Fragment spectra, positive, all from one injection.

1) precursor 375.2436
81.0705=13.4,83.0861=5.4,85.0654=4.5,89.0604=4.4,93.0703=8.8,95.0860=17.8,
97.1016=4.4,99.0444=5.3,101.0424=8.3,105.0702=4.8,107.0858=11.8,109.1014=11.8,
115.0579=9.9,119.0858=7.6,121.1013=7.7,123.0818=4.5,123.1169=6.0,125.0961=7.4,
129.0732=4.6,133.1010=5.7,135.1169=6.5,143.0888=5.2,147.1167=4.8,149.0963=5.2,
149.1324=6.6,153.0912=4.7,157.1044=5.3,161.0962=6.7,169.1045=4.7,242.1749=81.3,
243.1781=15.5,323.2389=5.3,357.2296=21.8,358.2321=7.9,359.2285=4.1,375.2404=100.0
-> Small ions: 149.1324 C11H17+, 149.0963 C10H13O+, 147.1167 C11H15+, 135.1169 C10H15+, 125.0961 C8H13O+, 123.1169 C9H15+, 121.1013 C9H13+, 119.0858 C9H11+, 109.1014 C8H13+, 107.0858 C8H11+, 105.0702 C8H9+, 99.0444 C5H7O2+, 97.1016 C7H13+, 95.0860 C7H11+, 93.0703 C7H9+, 89.0604 C4H9O2+, 85.0654 C5H9O+, 83.0861 C6H11+, 81.0705 C6H9+. Formula candidates: C17H35N4O3S+, score 0.23. RT 4.6 min.

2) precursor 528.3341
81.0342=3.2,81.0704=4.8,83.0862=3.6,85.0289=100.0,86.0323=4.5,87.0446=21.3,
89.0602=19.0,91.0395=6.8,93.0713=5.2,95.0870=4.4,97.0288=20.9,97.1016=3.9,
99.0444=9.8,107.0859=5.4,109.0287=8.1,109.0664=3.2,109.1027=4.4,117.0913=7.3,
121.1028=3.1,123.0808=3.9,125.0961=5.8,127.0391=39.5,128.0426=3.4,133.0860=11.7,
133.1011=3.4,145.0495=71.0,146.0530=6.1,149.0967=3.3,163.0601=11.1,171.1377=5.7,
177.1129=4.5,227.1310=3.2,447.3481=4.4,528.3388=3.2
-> Tentatively CCCCCCCCCCCCOC1OC(CO)C(OC2OC(CO)C(O)C(O)C2O)C(O)C1O or a related isomer (C24H46O11, [M+NH4]+). RT 4.6 min.
Candidates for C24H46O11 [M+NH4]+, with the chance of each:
- 6% CCCCCCCCCCCCOC1OC(COC2OC(CO)C(O)C(O)C2O)C(O)C(O)C1O
- 4% CCCCCCCCCCCCOC1OC(CO)C(OC2OC(CO)C(O)C(O)C2O)C(O)C1O
- 90% something else
Peak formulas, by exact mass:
- 528.3388 C24H50NO11+ (precursor)
- 171.1377 C10H19O2+
- 163.0601 C6H11O5+
- 145.0495 C6H9O4+
- 127.0391 C6H7O3+
- 125.0961 C8H13O+
- 117.0913 C6H13O2+
- 109.0287 C6H5O2+
- 107.0859 C8H11+
- 99.0444 C5H7O2+
- 97.0288 C5H5O2+
- 91.0395 C3H7O3+
- 89.0602 C4H9O2+
- 87.0446 C4H7O2+
- 85.0289 C4H5O2+
- 81.0704 C6H9+

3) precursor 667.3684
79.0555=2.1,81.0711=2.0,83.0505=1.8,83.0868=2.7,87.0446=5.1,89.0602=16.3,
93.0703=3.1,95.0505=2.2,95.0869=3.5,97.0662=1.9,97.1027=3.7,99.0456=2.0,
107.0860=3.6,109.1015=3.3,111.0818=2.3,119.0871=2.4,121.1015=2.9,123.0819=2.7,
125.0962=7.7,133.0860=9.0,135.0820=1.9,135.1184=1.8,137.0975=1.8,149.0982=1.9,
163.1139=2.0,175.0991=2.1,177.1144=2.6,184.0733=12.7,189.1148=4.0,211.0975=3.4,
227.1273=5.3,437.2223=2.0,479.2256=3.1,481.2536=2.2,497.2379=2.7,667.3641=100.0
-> Small ions: 125.0962 C8H13O+, 121.1015 C9H13+, 109.1015 C8H13+, 107.0860 C8H11+, 93.0703 C7H9+, 89.0602 C4H9O2+, 87.0446 C4H7O2+. RT 4.6 min.

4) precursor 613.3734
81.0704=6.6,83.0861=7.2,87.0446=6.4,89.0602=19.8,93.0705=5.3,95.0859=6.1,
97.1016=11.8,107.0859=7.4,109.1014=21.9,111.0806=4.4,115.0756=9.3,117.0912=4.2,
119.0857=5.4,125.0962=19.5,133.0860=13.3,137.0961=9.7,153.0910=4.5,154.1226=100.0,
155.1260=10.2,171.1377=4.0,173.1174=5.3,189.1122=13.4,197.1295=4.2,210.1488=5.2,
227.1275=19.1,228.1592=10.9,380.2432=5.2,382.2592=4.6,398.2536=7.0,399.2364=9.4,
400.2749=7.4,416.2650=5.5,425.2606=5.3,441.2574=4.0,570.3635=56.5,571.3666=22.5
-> Ion C31H53N2O10+, likely [M+H]+ of C31H52N2O10; structure open. RT 4.7 min.
Peak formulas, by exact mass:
- 570.3635 C30H52NO9+ loss of HNCO
- 416.2650 C21H38NO7+
- 399.2364 C21H35O7+
- 398.2536 C21H36NO6+
- 382.2592 C21H36NO5+
- 380.2432 C21H34NO5+
- 228.1592 C12H22NO3+
- 227.1275 C12H19O4+
- 210.1488 C12H20NO2+
- 197.1295 C10H17N2O2+
- 189.1122 C9H17O4+
- 173.1174 C9H17O3+
- 171.1377 C10H19O2+
- 154.1226 C9H16NO+
- 153.0910 C9H13O2+
- 137.0961 C9H13O+
- 125.0962 C8H13O+
- 119.0857 C9H11+
- 117.0912 C6H13O2+
- 115.0756 C6H11O2+
- 111.0806 C7H11O+
- 109.1014 C8H13+
- 107.0859 C8H11+
- 97.1016 C7H13+
- 95.0859 C7H11+
- 93.0705 C7H9+
- 89.0602 C4H9O2+
- 87.0446 C4H7O2+
- 83.0861 C6H11+
- 81.0704 C6H9+

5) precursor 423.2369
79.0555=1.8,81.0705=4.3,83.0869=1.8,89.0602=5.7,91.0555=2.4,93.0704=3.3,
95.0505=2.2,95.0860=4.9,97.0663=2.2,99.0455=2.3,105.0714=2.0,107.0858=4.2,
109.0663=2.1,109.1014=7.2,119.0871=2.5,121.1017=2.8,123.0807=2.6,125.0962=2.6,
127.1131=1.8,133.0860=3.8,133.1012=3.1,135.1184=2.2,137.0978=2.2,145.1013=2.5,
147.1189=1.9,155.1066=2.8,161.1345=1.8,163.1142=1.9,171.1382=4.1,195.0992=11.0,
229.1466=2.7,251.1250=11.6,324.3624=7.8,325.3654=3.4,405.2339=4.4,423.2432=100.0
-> Small ions: 171.1382 C10H19O2+, 145.1013 C11H13+, 125.0962 C8H13O+, 123.0807 C8H11O+, 121.1017 C9H13+, 109.1014 C8H13+, 107.0858 C8H11+, 95.0860 C7H11+, 93.0704 C7H9+, 89.0602 C4H9O2+, 81.0705 C6H9+. RT 4.7 min.

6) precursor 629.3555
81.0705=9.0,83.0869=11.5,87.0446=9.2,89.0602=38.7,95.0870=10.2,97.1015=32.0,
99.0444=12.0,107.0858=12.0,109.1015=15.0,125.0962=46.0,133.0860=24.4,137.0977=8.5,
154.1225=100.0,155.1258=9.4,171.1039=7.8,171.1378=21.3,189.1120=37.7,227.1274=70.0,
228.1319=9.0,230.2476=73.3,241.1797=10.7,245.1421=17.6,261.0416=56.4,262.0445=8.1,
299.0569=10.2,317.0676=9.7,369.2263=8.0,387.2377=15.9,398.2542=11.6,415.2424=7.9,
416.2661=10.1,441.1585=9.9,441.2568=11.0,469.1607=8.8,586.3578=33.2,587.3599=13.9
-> Small ions: 125.0962 C8H13O+, 109.1015 C8H13+, 107.0858 C8H11+, 99.0444 C5H7O2+, 97.1015 C7H13+, 89.0602 C4H9O2+, 87.0446 C4H7O2+, 81.0705 C6H9+. RT 4.8 min.

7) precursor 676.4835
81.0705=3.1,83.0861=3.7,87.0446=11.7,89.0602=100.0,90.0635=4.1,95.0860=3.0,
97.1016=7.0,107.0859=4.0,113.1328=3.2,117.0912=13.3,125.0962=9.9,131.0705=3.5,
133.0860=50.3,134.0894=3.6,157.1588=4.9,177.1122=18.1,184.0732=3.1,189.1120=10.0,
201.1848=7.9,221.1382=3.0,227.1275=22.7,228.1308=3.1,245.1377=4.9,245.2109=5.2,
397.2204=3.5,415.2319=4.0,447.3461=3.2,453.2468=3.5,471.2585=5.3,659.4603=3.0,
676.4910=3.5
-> Tentatively CCCCCCCCOCCOCCOCCOCCOCCOCCOCCOCCOCCOCCOCCOCCO or a related isomer (C32H66O13, [M+NH4]+). Class: Organooxygen compounds. RT 4.9 min.
Candidates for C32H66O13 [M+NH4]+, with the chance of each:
- 37% CCCCCCCCOCCOCCOCCOCCOCCOCCOCCOCCOCCOCCOCCOCCO
- 63% something else
Peak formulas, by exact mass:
- 676.4910 C32H70NO13+ (precursor)
- 245.2109 C14H29O3+
- 245.1377 C12H21O5+
- 227.1275 C12H19O4+
- 201.1848 C12H25O2+
- 189.1120 C9H17O4+
- 157.1588 C10H21O+
- 125.0962 C8H13O+
- 117.0912 C6H13O2+
- 107.0859 C8H11+
- 97.1016 C7H13+
- 89.0602 C4H9O2+
- 87.0446 C4H7O2+

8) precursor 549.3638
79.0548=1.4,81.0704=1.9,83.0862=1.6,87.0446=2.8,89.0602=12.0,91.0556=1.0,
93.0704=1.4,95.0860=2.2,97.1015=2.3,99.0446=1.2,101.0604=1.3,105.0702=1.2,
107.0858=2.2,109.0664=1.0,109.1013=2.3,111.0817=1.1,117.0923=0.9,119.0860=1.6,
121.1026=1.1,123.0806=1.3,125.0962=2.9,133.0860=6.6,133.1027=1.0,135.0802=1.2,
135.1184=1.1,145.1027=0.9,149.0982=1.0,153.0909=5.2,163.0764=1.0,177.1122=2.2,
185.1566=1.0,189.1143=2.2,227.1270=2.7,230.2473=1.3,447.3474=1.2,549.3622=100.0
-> Tentatively CCCCCCCCOCCOCCOCCOCCOCCOCCOCCOCCOCCO (C26H54O10, [M+Na]+). Class: Organooxygen compounds. This ion alone may not settle the call. RT 4.9 min.
Peak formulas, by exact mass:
- 549.3622 C26H54NaO10+ (precursor)
- 227.1270 C12H19O4+
- 163.0764 C10H11O2+
- 153.0909 C9H13O2+
- 135.0802 C9H11O+
- 125.0962 C8H13O+
- 123.0806 C8H11O+
- 119.0860 C9H11+
- 109.1013 C8H13+
- 107.0858 C8H11+
- 105.0702 C8H9+
- 101.0604 C5H9O2+
- 99.0446 C5H7O2+
- 97.1015 C7H13+
- 95.0860 C7H11+
- 93.0704 C7H9+
- 89.0602 C4H9O2+
- 87.0446 C4H7O2+
- 83.0862 C6H11+
- 81.0704 C6H9+
- 79.0548 C6H7+

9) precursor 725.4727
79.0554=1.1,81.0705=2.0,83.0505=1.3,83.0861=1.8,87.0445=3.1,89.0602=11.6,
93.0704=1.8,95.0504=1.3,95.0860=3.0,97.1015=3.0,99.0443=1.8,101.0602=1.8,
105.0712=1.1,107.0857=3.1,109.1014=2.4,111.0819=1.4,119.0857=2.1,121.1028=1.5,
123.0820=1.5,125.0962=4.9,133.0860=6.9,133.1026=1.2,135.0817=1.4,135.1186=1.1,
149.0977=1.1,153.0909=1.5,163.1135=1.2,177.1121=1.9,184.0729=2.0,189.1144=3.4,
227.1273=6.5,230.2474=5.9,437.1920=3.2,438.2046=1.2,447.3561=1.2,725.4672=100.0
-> Small ions: 125.0962 C8H13O+, 119.0857 C9H11+, 109.1014 C8H13+, 107.0857 C8H11+, 101.0602 C5H9O2+, 99.0443 C5H7O2+, 97.1015 C7H13+, 95.0860 C7H11+, 93.0704 C7H9+, 89.0602 C4H9O2+, 87.0445 C4H7O2+, 83.0861 C6H11+, 81.0705 C6H9+. RT 4.9 min.

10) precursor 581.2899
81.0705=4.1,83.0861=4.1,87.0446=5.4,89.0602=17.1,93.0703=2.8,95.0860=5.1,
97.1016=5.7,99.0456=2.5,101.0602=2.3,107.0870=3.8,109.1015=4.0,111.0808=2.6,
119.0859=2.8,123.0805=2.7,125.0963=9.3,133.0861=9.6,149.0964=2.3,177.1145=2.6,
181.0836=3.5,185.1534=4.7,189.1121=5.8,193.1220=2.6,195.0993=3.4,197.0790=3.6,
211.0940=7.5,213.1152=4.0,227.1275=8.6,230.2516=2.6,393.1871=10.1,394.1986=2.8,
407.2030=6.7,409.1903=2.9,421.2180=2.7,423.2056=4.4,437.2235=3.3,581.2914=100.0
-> Small ions: 149.0964 C10H13O+, 125.0963 C8H13O+, 123.0805 C8H11O+, 119.0859 C9H11+, 111.0808 C7H11O+, 109.1015 C8H13+, 101.0602 C5H9O2+, 97.1016 C7H13+, 95.0860 C7H11+, 93.0703 C7H9+, 89.0602 C4H9O2+, 87.0446 C4H7O2+, 83.0861 C6H11+, 81.0705 C6H9+. RT 4.9 min.

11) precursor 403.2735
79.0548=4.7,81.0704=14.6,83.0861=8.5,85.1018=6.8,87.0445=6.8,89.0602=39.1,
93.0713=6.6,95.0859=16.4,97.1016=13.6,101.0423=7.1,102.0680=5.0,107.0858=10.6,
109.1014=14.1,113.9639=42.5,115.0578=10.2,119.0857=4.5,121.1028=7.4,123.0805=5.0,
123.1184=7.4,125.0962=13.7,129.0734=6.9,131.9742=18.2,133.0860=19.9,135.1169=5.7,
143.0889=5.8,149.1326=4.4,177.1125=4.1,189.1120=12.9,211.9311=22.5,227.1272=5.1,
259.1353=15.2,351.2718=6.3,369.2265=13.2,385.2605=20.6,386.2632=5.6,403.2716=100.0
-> Small ions: 149.1326 C11H17+, 135.1169 C10H15+, 125.0962 C8H13O+, 123.0805 C8H11O+, 119.0857 C9H11+, 109.1014 C8H13+, 107.0858 C8H11+, 97.1016 C7H13+, 95.0859 C7H11+, 89.0602 C4H9O2+, 87.0445 C4H7O2+, 85.1018 C6H13+, 83.0861 C6H11+, 81.0704 C6H9+, 79.0548 C6H7+. RT 5.0 min.

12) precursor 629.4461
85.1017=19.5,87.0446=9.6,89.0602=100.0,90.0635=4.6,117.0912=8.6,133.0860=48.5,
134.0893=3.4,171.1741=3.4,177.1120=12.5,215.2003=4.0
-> Tentatively CCCCCCCCCOCCOCCOCCOCCOCCOCCOCCOCCOCCOCCOCCO or a related isomer (C31H64O12, [M+H]+). RT 5.0 min.
Candidates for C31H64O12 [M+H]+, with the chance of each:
- 38% CCCCCCCCCOCCOCCOCCOCCOCCOCCOCCOCCOCCOCCOCCO
- 62% something else
Peak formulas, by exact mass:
- 215.2003 C13H27O2+
- 117.0912 C6H13O2+
- 89.0602 C4H9O2+
- 87.0446 C4H7O2+
- 85.1017 C6H13+

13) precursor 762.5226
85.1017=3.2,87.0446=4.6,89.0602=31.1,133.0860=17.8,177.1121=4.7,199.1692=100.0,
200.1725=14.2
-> Likely CCCCCCCCCC(=O)OCCOCCOCCOCCOCCOCCOCCOCCOCCOCCOCCOCCOCCO (C36H72O15, [M+NH4]+). Class: Fatty Acyls. RT 5.1 min.
Candidates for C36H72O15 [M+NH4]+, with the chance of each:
- 72% CCCCCCCCCC(=O)OCCOCCOCCOCCOCCOCCOCCOCCOCCOCCOCCOCCOCCO
- 28% something else
Peak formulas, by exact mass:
- 199.1692 C12H23O2+ from *CCOC(=O)CCCCCCCCC
- 89.0602 C4H9O2+ from *CCOCCO
- 87.0446 C4H7O2+

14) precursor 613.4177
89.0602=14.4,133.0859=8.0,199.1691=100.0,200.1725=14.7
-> Tentatively CCCCCCCCCC(=O)OCCOCCOCCOCCOCCOCCOCCOCCOCCOCCO (C30H60O12, [M+H]+). Class: Fatty Acyls. RT 5.1 min.
Candidates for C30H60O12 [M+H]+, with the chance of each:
- 69% CCCCCCCCCC(=O)OCCOCCOCCOCCOCCOCCOCCOCCOCCOCCO
- 31% something else
Peak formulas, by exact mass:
- 199.1691 C12H23O2+
- 89.0602 C4H9O2+

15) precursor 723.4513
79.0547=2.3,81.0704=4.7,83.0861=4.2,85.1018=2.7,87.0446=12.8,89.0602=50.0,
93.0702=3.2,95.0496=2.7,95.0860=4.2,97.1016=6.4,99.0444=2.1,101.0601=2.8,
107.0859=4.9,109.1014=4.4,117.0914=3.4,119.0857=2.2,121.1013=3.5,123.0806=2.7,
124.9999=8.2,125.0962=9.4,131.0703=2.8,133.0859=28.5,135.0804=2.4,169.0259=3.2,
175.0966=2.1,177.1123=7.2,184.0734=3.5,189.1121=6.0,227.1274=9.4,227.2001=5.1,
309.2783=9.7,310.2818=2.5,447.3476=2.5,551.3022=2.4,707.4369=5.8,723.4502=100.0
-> Tentatively CCCCCCCCCC(=O)OCCOCCOCCOCCOCCOCCOCCOCCOCCOCCOCCOCCO (C34H68O14, [M+Na]+). This ion alone may not settle the call. RT 5.1 min.
Peak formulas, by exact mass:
- 723.4502 C34H68NaO14+ (precursor)
- 551.3022 C24H48NaO12+
- 309.2783 C20H37O2+
- 227.2001 C14H27O2+
- 227.1274 C12H19O4+
- 189.1121 C9H17O4+
- 175.0966 C8H15O4+
- 135.0804 C9H11O+
- 131.0703 C6H11O3+
- 125.0962 C8H13O+
- 123.0806 C8H11O+
- 121.1013 C9H13+
- 119.0857 C9H11+
- 117.0914 C6H13O2+
- 109.1014 C8H13+
- 107.0859 C8H11+
- 101.0601 C5H9O2+
- 99.0444 C5H7O2+
- 97.1016 C7H13+
- 95.0860 C7H11+
- 95.0496 C6H7O+
- 93.0702 C7H9+
- 89.0602 C4H9O2+
- 87.0446 C4H7O2+
- 85.1018 C6H13+
- 83.0861 C6H11+
- 81.0704 C6H9+
- 79.0547 C6H7+

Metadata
Species: Homo sapiens
Mass spectrometer: Q Exactive
Preparation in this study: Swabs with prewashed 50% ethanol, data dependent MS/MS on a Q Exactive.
Material: skin or object surface swab
Extract: 50% ethanol swab
Data set: MS Group 4 Person 4.1 through 4.4
MassIVE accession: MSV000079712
